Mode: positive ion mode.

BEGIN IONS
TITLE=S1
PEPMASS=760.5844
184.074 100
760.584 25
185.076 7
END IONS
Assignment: Likely the lipid PC 34:1 (C42H82NO8P, [M+H]+). RT = 15.4 min

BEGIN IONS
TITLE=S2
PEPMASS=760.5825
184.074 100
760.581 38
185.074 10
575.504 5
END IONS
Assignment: Ion C42H83NO8P+, likely [M+H]+ of C42H82NO8P; structure open. RT = 13.9 min.
Annotated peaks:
  575.504 = C37H67O4+
  760.581 = precursor

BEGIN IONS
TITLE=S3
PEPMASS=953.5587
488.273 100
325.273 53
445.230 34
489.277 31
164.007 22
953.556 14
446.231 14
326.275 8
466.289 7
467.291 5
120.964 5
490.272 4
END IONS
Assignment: Tentative composition C44H88N2NaO14P2+. A better scan would help confirm this. RT = 7.9 min.
Annotated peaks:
  164.007 = C2H8NNaO4P+
  953.556 = precursor

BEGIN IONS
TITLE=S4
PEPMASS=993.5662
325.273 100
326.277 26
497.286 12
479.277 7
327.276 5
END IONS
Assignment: Tentatively the lipid LPG 17:1 (C23H45O9P, [2M+H]+). This ion alone may not settle the call. RT = 8.0 min.
Annotated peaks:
  325.273 = C20H37O3+

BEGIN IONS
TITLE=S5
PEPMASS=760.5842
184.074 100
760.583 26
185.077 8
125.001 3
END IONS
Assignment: Ion C42H83NO8P+, likely [M+H]+ of C42H82NO8P; structure open. Class: Glycerophospholipids. A better scan would help confirm this. RT = 12.9 min.
Annotated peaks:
  184.074 = C5H15NO4P+
  760.583 = precursor

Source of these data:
Source: Achromobacter
Instrument: maXis
Health: cystic fibrosis lung isolate
Material: bacterial culture
Medium: LB
Title: MicrobialIsolates CFlungs
Repository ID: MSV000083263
